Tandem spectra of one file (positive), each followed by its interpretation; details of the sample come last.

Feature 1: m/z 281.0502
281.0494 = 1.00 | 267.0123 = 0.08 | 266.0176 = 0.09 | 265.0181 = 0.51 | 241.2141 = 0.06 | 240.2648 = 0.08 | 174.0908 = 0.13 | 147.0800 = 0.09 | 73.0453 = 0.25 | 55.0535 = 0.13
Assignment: Likely siloxane background ion. This scan alone may not settle the call. tR 1262 s.

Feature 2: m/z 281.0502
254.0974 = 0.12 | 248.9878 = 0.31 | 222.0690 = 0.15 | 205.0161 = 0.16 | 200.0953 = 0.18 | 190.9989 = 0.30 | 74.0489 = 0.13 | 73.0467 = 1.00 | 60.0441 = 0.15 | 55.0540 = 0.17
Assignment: Fragments with one fitting formula: 60.0441 C2H6NO+, 55.0540 C4H7+. Formula: undetermined. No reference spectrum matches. tR 1262 s.

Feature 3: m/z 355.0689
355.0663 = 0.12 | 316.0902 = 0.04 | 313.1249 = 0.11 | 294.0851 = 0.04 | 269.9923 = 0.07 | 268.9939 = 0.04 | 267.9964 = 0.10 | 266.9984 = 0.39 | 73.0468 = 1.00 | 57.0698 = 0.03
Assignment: Likely siloxane background ion. tR 1263 s.

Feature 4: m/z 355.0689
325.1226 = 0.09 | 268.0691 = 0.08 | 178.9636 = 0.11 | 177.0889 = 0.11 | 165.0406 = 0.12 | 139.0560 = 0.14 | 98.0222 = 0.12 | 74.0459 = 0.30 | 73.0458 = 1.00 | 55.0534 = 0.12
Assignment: Likely siloxane background ion. This scan alone may not settle the call. tR 1263 s.

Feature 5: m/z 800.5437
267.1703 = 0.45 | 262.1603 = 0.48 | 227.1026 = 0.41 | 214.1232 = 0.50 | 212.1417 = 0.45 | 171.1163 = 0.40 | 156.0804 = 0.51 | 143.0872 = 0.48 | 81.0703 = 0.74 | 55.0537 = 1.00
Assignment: Best ion formula, uncertain: C43H79NO10P+. tR 1264 s.
Assigned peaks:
- m/z 55.0537 C4H7+
- m/z 81.0703 C6H9+
- m/z 156.0804 C11H10N+
- m/z 171.1163 C13H15+
- m/z 212.1417 C8H23NO3P+
- m/z 214.1232 C14H16NO+
- m/z 227.1026 C8H20O5P+
- m/z 262.1603 C19H20N+
- m/z 267.1703 C12H28O4P+

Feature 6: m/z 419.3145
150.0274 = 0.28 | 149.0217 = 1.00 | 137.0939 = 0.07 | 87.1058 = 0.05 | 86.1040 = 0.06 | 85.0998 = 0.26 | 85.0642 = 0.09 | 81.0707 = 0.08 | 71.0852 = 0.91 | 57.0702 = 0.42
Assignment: Ion formula C26H43O4+; adduct and structure open. This scan alone may not settle the call. tR 1264 s.

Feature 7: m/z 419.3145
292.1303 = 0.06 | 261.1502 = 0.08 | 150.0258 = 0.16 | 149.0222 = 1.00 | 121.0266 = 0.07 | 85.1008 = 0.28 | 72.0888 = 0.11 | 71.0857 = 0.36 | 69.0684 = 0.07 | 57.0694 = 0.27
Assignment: Candidate ion formulas, none certain: C26H43O4+ 0.75. Assuming C26H43O4+: fragments: 149.0222 C8H5O3+, 85.1008 C6H13+, 71.0857 C5H11+, 57.0694 C4H9+. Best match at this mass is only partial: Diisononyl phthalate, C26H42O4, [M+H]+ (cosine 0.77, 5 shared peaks). tR 1264 s.

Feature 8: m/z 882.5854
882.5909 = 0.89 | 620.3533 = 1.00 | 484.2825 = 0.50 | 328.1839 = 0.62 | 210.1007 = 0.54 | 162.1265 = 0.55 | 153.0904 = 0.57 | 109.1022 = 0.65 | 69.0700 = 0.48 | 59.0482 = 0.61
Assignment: Fragments with one fitting formula: 69.0700 C5H9+, 59.0482 C3H7O+. Formula: undetermined. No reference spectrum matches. tR 1265 s.

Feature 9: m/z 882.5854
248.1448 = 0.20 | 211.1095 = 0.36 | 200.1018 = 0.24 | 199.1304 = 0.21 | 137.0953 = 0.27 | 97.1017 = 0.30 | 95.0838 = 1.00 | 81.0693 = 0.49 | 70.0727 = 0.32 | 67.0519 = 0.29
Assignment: Fragments with one fitting formula: 97.1017 C7H13+, 81.0693 C6H9+. Formula: undetermined. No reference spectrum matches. tR 1265 s.

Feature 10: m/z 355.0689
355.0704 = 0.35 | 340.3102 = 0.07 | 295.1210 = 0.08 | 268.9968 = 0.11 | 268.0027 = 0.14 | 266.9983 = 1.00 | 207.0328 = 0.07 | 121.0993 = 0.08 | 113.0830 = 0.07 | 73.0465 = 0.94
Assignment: Likely siloxane background ion. tR 1265 s.

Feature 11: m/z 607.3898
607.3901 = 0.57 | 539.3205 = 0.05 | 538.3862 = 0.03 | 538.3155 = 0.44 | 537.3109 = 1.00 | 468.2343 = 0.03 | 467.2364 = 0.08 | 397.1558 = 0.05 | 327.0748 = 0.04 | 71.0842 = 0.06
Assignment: Best ion formula, uncertain: C38H56O4P+. tR 1266 s.
Assigned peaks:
- m/z 397.1558 C23H26O4P+
- m/z 467.2364 C28H36O4P+
- m/z 537.3109 C33H46O4P+ loss of C5H10
- m/z 607.3901 precursor

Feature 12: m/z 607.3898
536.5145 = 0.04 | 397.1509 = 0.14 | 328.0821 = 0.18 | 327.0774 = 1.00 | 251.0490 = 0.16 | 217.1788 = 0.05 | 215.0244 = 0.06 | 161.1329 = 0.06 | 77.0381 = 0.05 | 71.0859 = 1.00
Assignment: Best ion formula, uncertain: C38H56O4P+. This scan alone may not settle the call. tR 1266 s.
Assigned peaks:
- m/z 71.0859 C5H11+
- m/z 77.0381 C6H5+
- m/z 161.1329 C12H17+
- m/z 327.0774 C18H16O4P+

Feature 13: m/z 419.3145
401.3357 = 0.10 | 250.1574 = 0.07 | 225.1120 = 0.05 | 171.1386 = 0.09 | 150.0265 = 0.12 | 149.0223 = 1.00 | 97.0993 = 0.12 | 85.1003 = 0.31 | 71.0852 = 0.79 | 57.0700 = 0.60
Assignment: Candidate ion formulas, none certain: C26H43O4+ 0.79. If right, neutral C26H42O4, [M+H]+. Assuming C26H43O4+: main product ions: 225.1120 C12H17O4+, 171.1386 C10H19O2+, 149.0223 C8H5O3+, 85.1003 C6H13+, 71.0852 C5H11+, 57.0700 C4H9+. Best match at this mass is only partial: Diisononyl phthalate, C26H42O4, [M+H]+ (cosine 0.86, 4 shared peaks). tR 1267 s.

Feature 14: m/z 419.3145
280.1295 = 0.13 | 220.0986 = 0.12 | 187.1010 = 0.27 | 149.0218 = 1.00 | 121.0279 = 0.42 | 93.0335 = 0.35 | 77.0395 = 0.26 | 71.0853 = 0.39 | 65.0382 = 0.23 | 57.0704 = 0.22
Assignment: Ion C26H43O4+, likely [M+H]+ of C26H42O4; structure open. Class: Benzene and substituted derivatives. This scan alone may not settle the call. tR 1267 s.
Chance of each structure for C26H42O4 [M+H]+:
- Diisononyl phthalate, CC(C)CCCCCCOC(=O)c1ccccc1C(=O)OCCCCCCC(C)C: 0.08
- Octyl decyl phthalate, CCCCCCCCCCOC(=O)c1ccccc1C(=O)OCCCCCCCC: 0.06
- Dinonyl phthalate, CCCCCCCCCOC(=O)c1ccccc1C(=O)OCCCCCCCCC: 0.04
- CC(C)CCCCCCCOC(=O)c1ccccc1C(=O)OCCCCCC(C)C: 0.03
- something else: 0.79
Assigned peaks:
- m/z 57.0704 C4H9+
- m/z 65.0382 C5H5+
- m/z 71.0853 C5H11+
- m/z 77.0395 C6H5+
- m/z 93.0335 C6H5O+
- m/z 121.0279 C7H5O2+

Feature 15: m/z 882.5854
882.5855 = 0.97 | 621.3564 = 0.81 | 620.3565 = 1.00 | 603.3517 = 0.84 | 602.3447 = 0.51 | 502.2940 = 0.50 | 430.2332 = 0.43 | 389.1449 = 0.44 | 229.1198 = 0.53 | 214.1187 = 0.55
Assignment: Formula: undetermined. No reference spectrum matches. tR 1267 s.

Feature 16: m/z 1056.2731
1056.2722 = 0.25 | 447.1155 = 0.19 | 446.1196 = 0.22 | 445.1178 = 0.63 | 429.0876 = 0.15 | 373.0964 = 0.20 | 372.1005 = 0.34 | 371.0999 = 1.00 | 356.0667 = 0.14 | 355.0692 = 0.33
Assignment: Likely siloxane background ion. This scan alone may not settle the call. tR 1267 s.

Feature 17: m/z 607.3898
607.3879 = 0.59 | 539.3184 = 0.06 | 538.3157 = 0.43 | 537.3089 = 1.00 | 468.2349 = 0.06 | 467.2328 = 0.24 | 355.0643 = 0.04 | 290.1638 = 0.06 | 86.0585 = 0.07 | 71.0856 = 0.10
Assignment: Best ion formula, uncertain: C38H56O4P+. tR 1268 s.
Assigned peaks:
- m/z 71.0856 C5H11+
- m/z 467.2328 C28H36O4P+
- m/z 537.3089 C33H46O4P+ loss of C5H10
- m/z 607.3879 precursor

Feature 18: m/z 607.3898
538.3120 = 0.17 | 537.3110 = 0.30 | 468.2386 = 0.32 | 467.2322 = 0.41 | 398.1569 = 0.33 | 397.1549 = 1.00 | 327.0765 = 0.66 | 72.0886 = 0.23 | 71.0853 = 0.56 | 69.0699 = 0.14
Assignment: Best ion formula, uncertain: C38H56O4P+. This scan alone may not settle the call. tR 1268 s.
Assigned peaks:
- m/z 69.0699 C5H9+
- m/z 71.0853 C5H11+
- m/z 327.0765 C18H16O4P+
- m/z 397.1549 C23H26O4P+
- m/z 467.2322 C28H36O4P+
- m/z 537.3110 C33H46O4P+ loss of C5H10

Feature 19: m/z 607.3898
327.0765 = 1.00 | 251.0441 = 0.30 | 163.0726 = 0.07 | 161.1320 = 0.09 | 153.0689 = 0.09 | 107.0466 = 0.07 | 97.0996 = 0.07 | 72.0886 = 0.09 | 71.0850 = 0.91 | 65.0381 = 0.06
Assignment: Best ion formula, uncertain: C38H56O4P+. This scan alone may not settle the call. tR 1268 s.
Assigned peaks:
- m/z 65.0381 C5H5+
- m/z 71.0850 C5H11+
- m/z 153.0689 C12H9+
- m/z 161.1320 C12H17+
- m/z 327.0765 C18H16O4P+

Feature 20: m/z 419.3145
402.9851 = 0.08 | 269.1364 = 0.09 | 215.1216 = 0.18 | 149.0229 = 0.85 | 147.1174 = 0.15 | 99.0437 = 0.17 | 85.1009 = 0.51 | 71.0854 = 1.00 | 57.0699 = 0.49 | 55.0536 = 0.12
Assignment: Candidate ion formulas, none certain: C26H43O4+ 0.76. If right, neutral C26H42O4, [M+H]+. Assuming C26H43O4+: fragment formulas: 149.0229 C8H5O3+, 147.1174 C11H15+, 99.0437 C5H7O2+, 85.1009 C6H13+, 71.0854 C5H11+, 57.0699 C4H9+, 55.0536 C4H7+. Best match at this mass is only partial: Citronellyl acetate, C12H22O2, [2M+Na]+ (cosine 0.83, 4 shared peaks). tR 1268 s.

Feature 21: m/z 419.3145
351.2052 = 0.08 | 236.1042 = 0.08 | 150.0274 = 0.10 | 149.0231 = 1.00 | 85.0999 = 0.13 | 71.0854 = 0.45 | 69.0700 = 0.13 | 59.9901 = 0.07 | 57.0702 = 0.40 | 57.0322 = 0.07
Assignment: Candidate ion formulas, none certain: C26H43O4+ 0.63. Assuming C26H43O4+: peaks explained: 149.0231 C8H5O3+, 71.0854 C5H11+, 69.0700 C5H9+, 57.0702 C4H9+. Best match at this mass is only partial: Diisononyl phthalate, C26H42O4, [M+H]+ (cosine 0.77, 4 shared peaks). tR 1268 s.

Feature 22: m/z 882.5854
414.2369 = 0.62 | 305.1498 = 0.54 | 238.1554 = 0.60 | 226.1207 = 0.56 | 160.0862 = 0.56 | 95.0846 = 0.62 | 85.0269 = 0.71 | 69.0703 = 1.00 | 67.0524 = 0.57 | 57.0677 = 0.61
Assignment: Fragments with one fitting formula: 160.0862 C9H10N3+, 95.0846 C7H11+, 69.0703 C5H9+. Formula: undetermined. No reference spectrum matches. tR 1269 s.

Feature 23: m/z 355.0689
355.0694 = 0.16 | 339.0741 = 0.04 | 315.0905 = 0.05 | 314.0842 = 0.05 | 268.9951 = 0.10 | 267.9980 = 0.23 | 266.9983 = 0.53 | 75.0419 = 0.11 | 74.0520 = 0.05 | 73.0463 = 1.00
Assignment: Likely siloxane background ion. tR 1269 s.

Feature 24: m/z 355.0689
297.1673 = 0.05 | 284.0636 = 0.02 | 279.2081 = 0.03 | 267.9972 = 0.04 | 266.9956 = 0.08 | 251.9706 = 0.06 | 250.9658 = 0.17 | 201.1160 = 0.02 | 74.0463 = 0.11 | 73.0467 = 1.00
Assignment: Likely siloxane background ion. tR 1269 s.

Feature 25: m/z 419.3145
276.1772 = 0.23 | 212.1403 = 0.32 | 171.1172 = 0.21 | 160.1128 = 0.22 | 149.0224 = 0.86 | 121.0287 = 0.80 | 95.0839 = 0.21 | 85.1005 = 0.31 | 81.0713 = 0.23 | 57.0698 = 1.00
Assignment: Fragments with one fitting formula: 171.1172 C13H15+, 160.1128 C11H14N+, 85.1005 C6H13+, 57.0698 C4H9+. Formula: undetermined. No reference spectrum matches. tR 1269 s.

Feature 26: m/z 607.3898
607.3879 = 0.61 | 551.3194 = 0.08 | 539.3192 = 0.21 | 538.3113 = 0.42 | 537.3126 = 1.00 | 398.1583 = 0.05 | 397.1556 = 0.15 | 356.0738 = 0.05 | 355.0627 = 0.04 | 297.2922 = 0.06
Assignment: Best ion formula, uncertain: C38H56O4P+. tR 1270 s.
Assigned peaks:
- m/z 397.1556 C23H26O4P+
- m/z 537.3126 C33H46O4P+ loss of C5H10
- m/z 607.3879 precursor

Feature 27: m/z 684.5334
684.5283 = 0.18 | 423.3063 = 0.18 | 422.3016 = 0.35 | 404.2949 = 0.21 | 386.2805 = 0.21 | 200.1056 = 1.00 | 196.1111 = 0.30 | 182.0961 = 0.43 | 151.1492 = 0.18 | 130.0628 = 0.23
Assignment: Formula: undetermined. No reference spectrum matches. tR 1270 s.

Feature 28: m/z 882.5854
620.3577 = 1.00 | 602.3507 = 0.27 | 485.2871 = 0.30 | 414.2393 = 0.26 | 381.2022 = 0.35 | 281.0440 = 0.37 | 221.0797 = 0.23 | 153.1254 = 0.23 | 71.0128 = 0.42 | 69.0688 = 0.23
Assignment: Fragments with one fitting formula: 71.0128 C3H3O2+, 69.0688 C5H9+. Formula: undetermined. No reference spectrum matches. tR 1270 s.

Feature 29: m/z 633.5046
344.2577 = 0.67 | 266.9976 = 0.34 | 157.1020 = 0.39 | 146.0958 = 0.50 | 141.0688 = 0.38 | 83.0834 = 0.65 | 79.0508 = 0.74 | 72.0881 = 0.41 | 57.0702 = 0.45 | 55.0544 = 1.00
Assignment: Fragments with one fitting formula: 157.1020 C12H13+, 146.0958 C10H12N+, 141.0688 C11H9+, 57.0702 C4H9+, 55.0544 C4H7+. Candidate ion formulas, none certain: C34H69N2O8+ 0.09. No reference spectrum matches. tR 1271 s.

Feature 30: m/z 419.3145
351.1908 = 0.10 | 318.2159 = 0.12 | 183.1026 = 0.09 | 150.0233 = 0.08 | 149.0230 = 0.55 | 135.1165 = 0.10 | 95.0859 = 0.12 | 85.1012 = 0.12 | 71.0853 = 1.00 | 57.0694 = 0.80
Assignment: Fragments with one fitting formula: 135.1165 C10H15+, 95.0859 C7H11+, 85.1012 C6H13+, 71.0853 C5H11+, 57.0694 C4H9+. Formula: undetermined. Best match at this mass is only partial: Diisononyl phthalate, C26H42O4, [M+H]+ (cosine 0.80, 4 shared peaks). tR 1271 s.

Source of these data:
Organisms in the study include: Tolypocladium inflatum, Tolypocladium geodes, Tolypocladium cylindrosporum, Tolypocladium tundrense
Instrument: 6545 Q-TOF LC/MS
Study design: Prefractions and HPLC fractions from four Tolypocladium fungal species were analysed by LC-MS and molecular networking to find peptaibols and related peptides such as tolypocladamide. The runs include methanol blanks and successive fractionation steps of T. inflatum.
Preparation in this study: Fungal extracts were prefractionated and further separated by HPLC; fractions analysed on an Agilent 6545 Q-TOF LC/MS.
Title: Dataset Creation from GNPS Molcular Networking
Keywords: fungi, peptaibols, peptaibiotics, tolypocladamide
